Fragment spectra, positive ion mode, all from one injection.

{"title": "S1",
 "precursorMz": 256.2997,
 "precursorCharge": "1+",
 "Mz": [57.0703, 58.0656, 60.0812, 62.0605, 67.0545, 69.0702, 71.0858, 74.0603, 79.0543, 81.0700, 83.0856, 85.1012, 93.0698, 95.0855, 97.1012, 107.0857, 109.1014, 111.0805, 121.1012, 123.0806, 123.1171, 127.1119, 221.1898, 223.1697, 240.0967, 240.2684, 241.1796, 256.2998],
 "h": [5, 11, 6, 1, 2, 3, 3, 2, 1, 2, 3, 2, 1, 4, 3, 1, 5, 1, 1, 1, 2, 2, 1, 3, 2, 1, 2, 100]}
Composition C17H38N+; not identified further. Observed at 5.0 min.

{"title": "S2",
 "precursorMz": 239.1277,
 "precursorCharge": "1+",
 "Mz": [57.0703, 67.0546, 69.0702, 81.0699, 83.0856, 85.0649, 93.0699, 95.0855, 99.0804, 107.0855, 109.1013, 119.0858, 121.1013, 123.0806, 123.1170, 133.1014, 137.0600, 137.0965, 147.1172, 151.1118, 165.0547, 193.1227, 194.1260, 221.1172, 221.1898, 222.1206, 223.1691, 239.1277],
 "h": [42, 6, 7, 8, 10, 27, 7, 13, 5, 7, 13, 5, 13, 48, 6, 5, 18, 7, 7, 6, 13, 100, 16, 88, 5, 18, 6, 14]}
C13H19O4+; most likely C13H18O4 as [M+H]+. No structure assigned. Class: Benzene and substituted derivatives. A better scan would help confirm this. Observed at 5.0 min.
Peak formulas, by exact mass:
- 239.1277: precursor
- 221.1172: C13H17O3+ (loss of H2O)
- 193.1227: C12H17O2+ (loss of CH2O2)
- 165.0547: C9H9O3+ (loss of C4H10O)
- 151.1118: C10H15O+ (loss of C3H4O3)
- 147.1172: C11H15+ (loss of C2H4O4)
- 137.0965: C9H13O+
- 137.0600: C8H9O2+
- 133.1014: C10H13+
- 123.1170: C9H15+
- 123.0806: C8H11O+
- 121.1013: C9H13+
- 119.0858: C9H11+
- 109.1013: C8H13+
- 107.0855: C8H11+
- 99.0804: C6H11O+
- 95.0855: C7H11+
- 93.0699: C7H9+
- 85.0649: C5H9O+
- 83.0856: C6H11+
- 81.0699: C6H9+
- 69.0702: C5H9+
- 67.0546: C5H7+
- 57.0703: C4H9+

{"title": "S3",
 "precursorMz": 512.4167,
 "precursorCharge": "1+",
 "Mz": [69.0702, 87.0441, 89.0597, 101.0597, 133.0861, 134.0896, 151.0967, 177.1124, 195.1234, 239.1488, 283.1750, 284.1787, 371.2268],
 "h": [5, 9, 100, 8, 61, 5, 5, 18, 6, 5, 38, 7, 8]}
C26H58NO8+; most likely C26H54O8 as [M+NH4]+. No structure assigned. Observed at 5.0 min.
Chance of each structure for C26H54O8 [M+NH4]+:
- CCCCCCCCCCCCC(O)COCCOCCOCCOCCOCCOCCO 5%
- Dodecylheptaglycol, CCCCCCCCCCCCOCCOCCOCCOCCOCCOCCOCCO 5%
- something else 90%
Peak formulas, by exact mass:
- 283.1750: C12H27O7+
- 239.1488: C10H23O6+
- 195.1234: C8H19O5+
- 177.1124: C8H17O4+
- 151.0967: C6H15O4+
- 133.0861: C6H13O3+
- 101.0597: C5H9O2+
- 89.0597: C4H9O2+
- 87.0441: C4H7O2+
- 69.0702: C5H9+

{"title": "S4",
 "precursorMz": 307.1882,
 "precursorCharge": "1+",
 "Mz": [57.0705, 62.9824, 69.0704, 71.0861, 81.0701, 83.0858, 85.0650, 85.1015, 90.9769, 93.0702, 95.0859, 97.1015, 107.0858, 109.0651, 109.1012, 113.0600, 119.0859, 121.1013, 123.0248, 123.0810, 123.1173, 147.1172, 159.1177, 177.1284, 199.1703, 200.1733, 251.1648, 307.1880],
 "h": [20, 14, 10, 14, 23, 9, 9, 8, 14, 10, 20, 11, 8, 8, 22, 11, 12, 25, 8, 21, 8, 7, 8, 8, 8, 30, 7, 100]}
Tentative composition C16H28NaO4+. This ion alone may not settle the call. Observed at 5.0 min.
Peak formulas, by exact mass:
- 307.1880: precursor
- 251.1648: C15H23O3+ (loss of CH5NaO)
- 199.1703: C12H23O2+
- 177.1284: C12H17O+
- 159.1177: C12H15+
- 147.1172: C11H15+
- 123.1173: C9H15+
- 123.0810: C8H11O+
- 121.1013: C9H13+
- 119.0859: C9H11+
- 113.0600: C6H9O2+
- 109.1012: C8H13+
- 109.0651: C7H9O+
- 107.0858: C8H11+
- 97.1015: C7H13+
- 95.0859: C7H11+
- 93.0702: C7H9+
- 85.1015: C6H13+
- 85.0650: C5H9O+
- 83.0858: C6H11+
- 81.0701: C6H9+
- 71.0861: C5H11+
- 69.0704: C5H9+
- 57.0705: C4H9+

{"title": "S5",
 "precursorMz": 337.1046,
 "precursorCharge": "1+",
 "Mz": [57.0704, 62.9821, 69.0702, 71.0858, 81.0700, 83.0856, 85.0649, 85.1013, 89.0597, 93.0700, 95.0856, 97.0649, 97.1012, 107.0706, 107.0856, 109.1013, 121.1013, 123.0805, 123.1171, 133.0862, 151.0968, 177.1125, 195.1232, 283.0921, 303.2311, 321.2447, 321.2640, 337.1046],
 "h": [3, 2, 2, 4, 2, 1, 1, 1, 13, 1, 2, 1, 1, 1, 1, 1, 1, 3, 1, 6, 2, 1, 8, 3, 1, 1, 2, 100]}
[M+Na]+ of C18H18O5, probably Diethylene glycol dibenzoate, O=C(OCCOCCOC(=O)c1ccccc1)c1ccccc1. This ion alone may not settle the call. Observed at 5.0 min.
Peak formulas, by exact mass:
- 337.1046: precursor
- 123.0805: C8H11O+
- 121.1013: C9H13+
- 109.1013: C8H13+
- 107.0856: C8H11+
- 107.0706: C4H11O3+
- 97.1012: C7H13+
- 97.0649: C6H9O+
- 95.0856: C7H11+
- 93.0700: C7H9+
- 85.1013: C6H13+
- 85.0649: C5H9O+
- 83.0856: C6H11+
- 81.0700: C6H9+
- 71.0858: C5H11+
- 69.0702: C5H9+
- 57.0704: C4H9+

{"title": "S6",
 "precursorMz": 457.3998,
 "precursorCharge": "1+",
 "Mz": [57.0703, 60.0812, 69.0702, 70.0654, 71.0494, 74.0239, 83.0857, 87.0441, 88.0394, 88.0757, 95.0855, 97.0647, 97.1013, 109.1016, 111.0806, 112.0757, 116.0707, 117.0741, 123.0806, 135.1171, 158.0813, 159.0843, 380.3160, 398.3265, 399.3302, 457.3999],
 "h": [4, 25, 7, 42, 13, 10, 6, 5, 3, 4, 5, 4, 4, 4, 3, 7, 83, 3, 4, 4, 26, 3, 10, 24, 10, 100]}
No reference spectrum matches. Candidate ion formulas, none certain: C26H53N2O4+ (score 0.63, explains 95%). Top candidate: [M+H]+ of C26H52N2O4. Under C26H53N2O4+: main product ions: 398.3265 C23H44NO4+, 380.3160 C23H42NO3+, 158.0813 C7H12NO3+, 135.1171 C10H15+, 123.0806 C8H11O+, 116.0707 C5H10NO2+, 112.0757 C6H10NO+, 111.0806 C7H11O+, 109.1016 C8H13+, 97.1013 C7H13+, 97.0647 C6H9O+, 95.0855 C7H11+, 88.0757 C4H10NO+, 88.0394 C3H6NO2+, 87.0441 C4H7O2+, 83.0857 C6H11+, 74.0239 C2H4NO2+, 71.0494 C4H7O+, 70.0654 C4H8N+, 69.0702 C5H9+, 60.0812 C3H10N+, 57.0703 C4H9+. Mass differences fit C3H9N to 398.3265. Observed at 5.0 min.

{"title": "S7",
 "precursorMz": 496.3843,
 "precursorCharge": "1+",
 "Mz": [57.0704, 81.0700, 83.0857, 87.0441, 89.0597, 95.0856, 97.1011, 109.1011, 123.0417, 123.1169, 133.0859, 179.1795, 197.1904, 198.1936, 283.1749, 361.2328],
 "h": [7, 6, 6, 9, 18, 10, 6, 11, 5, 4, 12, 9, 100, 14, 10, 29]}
C25H54NO8+; most likely C25H50O8 as [M+NH4]+. No structure assigned. Observed at 5.0 min.
Peak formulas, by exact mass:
- 283.1749: C12H27O7+
- 197.1904: C13H25O+
- 179.1795: C13H23+
- 133.0859: C6H13O3+
- 123.1169: C9H15+
- 109.1011: C8H13+
- 97.1011: C7H13+
- 95.0856: C7H11+
- 89.0597: C4H9O2+
- 87.0441: C4H7O2+
- 83.0857: C6H11+
- 81.0700: C6H9+
- 57.0704: C4H9+

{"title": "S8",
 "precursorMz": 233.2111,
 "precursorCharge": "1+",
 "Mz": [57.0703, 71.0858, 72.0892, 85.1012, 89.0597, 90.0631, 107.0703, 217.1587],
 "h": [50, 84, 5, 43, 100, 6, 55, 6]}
Tentatively 2-(2-nonoxyethoxy)ethanol, CCCCCCCCCOCCOCCO (C13H28O3, [M+H]+). Observed at 5.0 min.
Chance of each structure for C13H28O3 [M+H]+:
- 2-(2-nonoxyethoxy)ethanol, CCCCCCCCCOCCOCCO 57%
- 2-[2-(7-methyloctoxy)ethoxy]ethanol, CC(C)CCCCCCOCCOCCO 4%
- something else 39%
Peak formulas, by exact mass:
- 107.0703: C4H11O3+
- 85.1012: C6H13+
- 71.0858: C5H11+
- 57.0703: C4H9+

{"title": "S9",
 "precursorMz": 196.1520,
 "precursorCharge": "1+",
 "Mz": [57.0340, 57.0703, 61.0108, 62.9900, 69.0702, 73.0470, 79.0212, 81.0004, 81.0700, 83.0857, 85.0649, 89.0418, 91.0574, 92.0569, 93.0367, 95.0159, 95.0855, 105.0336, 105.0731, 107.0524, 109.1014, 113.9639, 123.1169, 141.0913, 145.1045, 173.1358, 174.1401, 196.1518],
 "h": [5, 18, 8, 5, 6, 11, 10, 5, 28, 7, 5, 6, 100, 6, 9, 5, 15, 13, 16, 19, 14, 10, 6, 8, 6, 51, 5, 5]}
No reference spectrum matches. Formula: undetermined. Observed at 5.1 min.

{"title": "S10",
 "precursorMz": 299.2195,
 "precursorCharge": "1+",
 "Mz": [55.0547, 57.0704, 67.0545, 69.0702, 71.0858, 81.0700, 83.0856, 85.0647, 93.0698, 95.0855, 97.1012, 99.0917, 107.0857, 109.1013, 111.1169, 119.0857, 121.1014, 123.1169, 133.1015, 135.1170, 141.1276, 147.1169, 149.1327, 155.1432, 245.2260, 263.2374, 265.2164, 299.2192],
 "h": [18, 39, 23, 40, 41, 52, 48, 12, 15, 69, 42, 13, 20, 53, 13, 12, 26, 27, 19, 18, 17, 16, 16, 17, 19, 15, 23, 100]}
C15H32NaO4+; most likely C15H32O4 as [M+Na]+. No structure assigned. Class: Organooxygen compounds. This ion alone may not settle the call. Observed at 5.1 min.
Peak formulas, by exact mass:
- 299.2192: precursor
- 155.1432: C10H19O+
- 149.1327: C11H17+
- 147.1169: C11H15+
- 141.1276: C9H17O+
- 135.1170: C10H15+
- 133.1015: C10H13+
- 123.1169: C9H15+
- 121.1014: C9H13+
- 119.0857: C9H11+
- 111.1169: C8H15+
- 109.1013: C8H13+
- 107.0857: C8H11+
- 97.1012: C7H13+
- 95.0855: C7H11+
- 93.0698: C7H9+
- 85.0647: C5H9O+
- 83.0856: C6H11+
- 81.0700: C6H9+
- 71.0858: C5H11+
- 69.0702: C5H9+
- 67.0545: C5H7+
- 57.0704: C4H9+
- 55.0547: C4H7+

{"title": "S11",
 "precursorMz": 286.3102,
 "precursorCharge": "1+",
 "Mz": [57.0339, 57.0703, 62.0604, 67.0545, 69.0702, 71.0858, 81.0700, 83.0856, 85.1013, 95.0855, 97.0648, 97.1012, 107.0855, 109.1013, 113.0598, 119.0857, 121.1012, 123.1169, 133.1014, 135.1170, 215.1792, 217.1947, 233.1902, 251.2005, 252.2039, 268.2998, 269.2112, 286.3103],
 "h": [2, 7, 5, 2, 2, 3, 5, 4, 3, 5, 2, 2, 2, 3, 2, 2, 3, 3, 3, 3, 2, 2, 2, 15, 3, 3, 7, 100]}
Composition C18H40NO+; not identified further. A better scan would help confirm this. Observed at 5.1 min.

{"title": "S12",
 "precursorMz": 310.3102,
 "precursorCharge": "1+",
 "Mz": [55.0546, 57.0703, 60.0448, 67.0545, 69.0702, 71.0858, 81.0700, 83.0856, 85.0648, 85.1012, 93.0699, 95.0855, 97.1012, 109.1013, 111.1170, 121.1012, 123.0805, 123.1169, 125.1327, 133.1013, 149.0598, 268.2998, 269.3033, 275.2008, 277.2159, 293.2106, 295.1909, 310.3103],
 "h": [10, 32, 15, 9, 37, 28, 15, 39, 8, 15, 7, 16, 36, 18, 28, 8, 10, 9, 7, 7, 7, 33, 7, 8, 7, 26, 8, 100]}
Tentative composition C20H40NO+. Observed at 5.1 min.
Peak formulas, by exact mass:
- 310.3103: precursor
- 268.2998: C18H38N+ (loss of C2H2O)
- 133.1013: C10H13+
- 125.1327: C9H17+
- 123.1169: C9H15+
- 123.0805: C8H11O+
- 121.1012: C9H13+
- 111.1170: C8H15+
- 109.1013: C8H13+
- 97.1012: C7H13+
- 95.0855: C7H11+
- 93.0699: C7H9+
- 85.1012: C6H13+
- 85.0648: C5H9O+
- 83.0856: C6H11+
- 81.0700: C6H9+
- 71.0858: C5H11+
- 69.0702: C5H9+
- 67.0545: C5H7+
- 60.0448: C2H6NO+
- 57.0703: C4H9+
- 55.0546: C4H7+

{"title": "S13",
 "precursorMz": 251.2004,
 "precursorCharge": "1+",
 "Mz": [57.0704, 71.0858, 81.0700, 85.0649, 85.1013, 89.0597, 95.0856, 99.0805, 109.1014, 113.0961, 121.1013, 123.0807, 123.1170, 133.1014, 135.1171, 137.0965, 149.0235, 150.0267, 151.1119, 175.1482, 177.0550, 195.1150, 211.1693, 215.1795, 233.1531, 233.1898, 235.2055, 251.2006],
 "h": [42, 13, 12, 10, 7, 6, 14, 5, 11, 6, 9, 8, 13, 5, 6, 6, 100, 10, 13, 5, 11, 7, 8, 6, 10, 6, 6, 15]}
Tentative composition C16H27O2+. Observed at 5.1 min.

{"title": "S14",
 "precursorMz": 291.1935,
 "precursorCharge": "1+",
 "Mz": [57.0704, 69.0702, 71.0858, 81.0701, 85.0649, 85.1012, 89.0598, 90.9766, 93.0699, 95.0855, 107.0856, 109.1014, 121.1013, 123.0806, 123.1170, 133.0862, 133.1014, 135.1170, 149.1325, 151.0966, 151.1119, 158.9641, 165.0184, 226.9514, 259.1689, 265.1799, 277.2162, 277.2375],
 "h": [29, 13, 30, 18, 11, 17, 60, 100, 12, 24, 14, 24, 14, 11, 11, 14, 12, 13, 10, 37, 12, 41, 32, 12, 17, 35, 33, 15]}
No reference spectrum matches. Formula: undetermined. Low-mass fragments fit 151.1119 C10H15O+, 151.0966 C6H15O4+, 149.1325 C11H17+, 135.1170 C10H15+, 133.0862 C6H13O3+, 123.1170 C9H15+, 123.0806 C8H11O+, 121.1013 C9H13+, 109.1014 C8H13+, 107.0856 C8H11+, 95.0855 C7H11+, 93.0699 C7H9+, 89.0598 C4H9O2+, 85.1012 C6H13+, 85.0649 C5H9O+, 81.0701 C6H9+, 71.0858 C5H11+, 69.0702 C5H9+, 57.0704 C4H9+. Observed at 5.2 min.

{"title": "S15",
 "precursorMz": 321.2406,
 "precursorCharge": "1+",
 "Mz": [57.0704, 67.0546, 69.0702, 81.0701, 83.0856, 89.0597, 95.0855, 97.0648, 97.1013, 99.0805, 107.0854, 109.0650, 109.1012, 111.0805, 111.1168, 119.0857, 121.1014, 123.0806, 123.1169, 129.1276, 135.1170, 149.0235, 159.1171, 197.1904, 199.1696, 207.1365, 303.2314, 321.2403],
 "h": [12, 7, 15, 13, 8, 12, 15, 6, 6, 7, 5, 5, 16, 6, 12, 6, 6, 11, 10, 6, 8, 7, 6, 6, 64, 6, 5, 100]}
C18H34NaO3+; most likely C18H34O3 as [M+Na]+. No structure assigned. Observed at 5.2 min.
Peak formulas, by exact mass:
- 321.2403: precursor
- 207.1365: C11H20NaO2+
- 199.1696: C12H23O2+
- 197.1904: C13H25O+
- 159.1171: C12H15+
- 135.1170: C10H15+
- 129.1276: C8H17O+
- 123.1169: C9H15+
- 123.0806: C8H11O+
- 121.1014: C9H13+
- 119.0857: C9H11+
- 111.1168: C8H15+
- 111.0805: C7H11O+
- 109.1012: C8H13+
- 109.0650: C7H9O+
- 107.0854: C8H11+
- 99.0805: C6H11O+
- 97.1013: C7H13+
- 97.0648: C6H9O+
- 95.0855: C7H11+
- 83.0856: C6H11+
- 81.0701: C6H9+
- 69.0702: C5H9+
- 67.0546: C5H7+
- 57.0704: C4H9+

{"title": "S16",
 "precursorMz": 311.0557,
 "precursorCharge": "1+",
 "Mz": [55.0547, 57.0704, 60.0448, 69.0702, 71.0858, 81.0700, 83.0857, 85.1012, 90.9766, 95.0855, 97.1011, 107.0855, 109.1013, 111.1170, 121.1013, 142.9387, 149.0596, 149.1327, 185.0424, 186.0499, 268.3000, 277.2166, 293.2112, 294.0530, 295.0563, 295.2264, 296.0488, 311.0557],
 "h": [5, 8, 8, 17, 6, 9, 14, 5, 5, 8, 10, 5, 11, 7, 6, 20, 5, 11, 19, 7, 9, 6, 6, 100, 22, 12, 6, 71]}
Tentative composition C12H16NaO6S+. Observed at 5.2 min.
Chance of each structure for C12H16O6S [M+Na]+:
- OCC1OC(Sc2ccc(O)cc2)C(O)C(O)C1O 41%
- something else 59%
Peak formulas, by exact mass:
- 311.0557: precursor
- 294.0530: C12H15NaO5S+•
- 185.0424: C6H10NaO5+
- 149.0596: C9H9O2+
- 121.1013: C9H13+
- 111.1170: C8H15+
- 109.1013: C8H13+
- 107.0855: C8H11+
- 97.1011: C7H13+
- 95.0855: C7H11+
- 85.1012: C6H13+
- 83.0857: C6H11+
- 81.0700: C6H9+
- 71.0858: C5H11+
- 69.0702: C5H9+
- 57.0704: C4H9+
- 55.0547: C4H7+

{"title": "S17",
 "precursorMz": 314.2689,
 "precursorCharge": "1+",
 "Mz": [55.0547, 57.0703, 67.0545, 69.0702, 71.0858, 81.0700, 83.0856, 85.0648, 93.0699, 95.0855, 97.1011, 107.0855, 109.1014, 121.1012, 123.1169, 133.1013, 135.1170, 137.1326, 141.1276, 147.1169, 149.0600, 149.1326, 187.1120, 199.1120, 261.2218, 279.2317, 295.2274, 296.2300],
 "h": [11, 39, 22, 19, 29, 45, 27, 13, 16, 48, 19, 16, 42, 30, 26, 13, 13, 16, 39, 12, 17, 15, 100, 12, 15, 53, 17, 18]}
C18H36NO3+; most likely C18H32O3 as [M+NH4]+. No structure assigned. Observed at 5.2 min.
Peak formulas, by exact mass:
- 279.2317: C18H31O2+ (loss of H2O + NH3)
- 261.2218: C18H29O+ (loss of 2 H2O + NH3)
- 149.1326: C11H17+
- 147.1169: C11H15+
- 141.1276: C9H17O+
- 137.1326: C10H17+
- 135.1170: C10H15+
- 133.1013: C10H13+
- 123.1169: C9H15+
- 121.1012: C9H13+
- 109.1014: C8H13+
- 107.0855: C8H11+
- 97.1011: C7H13+
- 95.0855: C7H11+
- 93.0699: C7H9+
- 85.0648: C5H9O+
- 83.0856: C6H11+
- 81.0700: C6H9+
- 71.0858: C5H11+
- 69.0702: C5H9+
- 67.0545: C5H7+
- 57.0703: C4H9+
- 55.0547: C4H7+

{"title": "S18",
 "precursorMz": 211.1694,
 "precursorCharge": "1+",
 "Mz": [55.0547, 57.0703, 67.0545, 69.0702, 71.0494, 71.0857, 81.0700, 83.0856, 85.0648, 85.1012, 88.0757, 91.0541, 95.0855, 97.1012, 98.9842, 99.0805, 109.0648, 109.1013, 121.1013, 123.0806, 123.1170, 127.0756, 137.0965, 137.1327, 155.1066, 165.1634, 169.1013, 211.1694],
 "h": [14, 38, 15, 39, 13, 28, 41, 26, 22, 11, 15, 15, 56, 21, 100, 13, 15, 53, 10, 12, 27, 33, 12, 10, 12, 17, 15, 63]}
C13H23O2+; most likely C13H22O2 as [M+H]+. No structure assigned. Observed at 5.2 min.
Peak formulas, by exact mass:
- 211.1694: precursor
- 165.1634: C12H21+ (loss of CH2O2)
- 155.1066: C9H15O2+ (loss of C4H8)
- 137.1327: C10H17+ (loss of C3H6O2)
- 137.0965: C9H13O+ (loss of C4H10O)
- 127.0756: C7H11O2+ (loss of C6H12)
- 123.1170: C9H15+ (loss of C4H8O2)
- 123.0806: C8H11O+ (loss of C5H12O)
- 121.1013: C9H13+ (loss of C4H10O2)
- 109.1013: C8H13+
- 109.0648: C7H9O+
- 99.0805: C6H11O+
- 97.1012: C7H13+
- 95.0855: C7H11+
- 91.0541: C7H7+
- 85.1012: C6H13+
- 85.0648: C5H9O+
- 83.0856: C6H11+
- 81.0700: C6H9+
- 71.0857: C5H11+
- 71.0494: C4H7O+
- 69.0702: C5H9+
- 67.0545: C5H7+
- 57.0703: C4H9+
- 55.0547: C4H7+

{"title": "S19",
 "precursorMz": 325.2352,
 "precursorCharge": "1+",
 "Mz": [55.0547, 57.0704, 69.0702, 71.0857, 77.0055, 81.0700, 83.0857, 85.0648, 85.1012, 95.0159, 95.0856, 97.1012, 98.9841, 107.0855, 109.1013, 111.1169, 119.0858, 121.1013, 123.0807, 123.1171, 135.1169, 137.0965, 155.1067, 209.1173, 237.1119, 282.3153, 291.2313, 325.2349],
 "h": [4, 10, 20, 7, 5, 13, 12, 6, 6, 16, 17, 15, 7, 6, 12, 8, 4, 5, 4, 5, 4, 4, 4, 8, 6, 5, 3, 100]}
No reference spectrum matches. Formula: undetermined. Low-mass fragments fit 123.1171 C9H15+, 123.0807 C8H11O+, 121.1013 C9H13+, 119.0858 C9H11+, 111.1169 C8H15+, 109.1013 C8H13+, 107.0855 C8H11+, 97.1012 C7H13+, 95.0856 C7H11+, 85.1012 C6H13+, 85.0648 C5H9O+, 83.0857 C6H11+, 81.0700 C6H9+, 71.0857 C5H11+, 69.0702 C5H9+, 57.0704 C4H9+, 55.0547 C4H7+. Observed at 5.2 min.

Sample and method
Mass spectrometer: Q Exactive
Run type: blank
Dataset: Schizophrenia and aging study
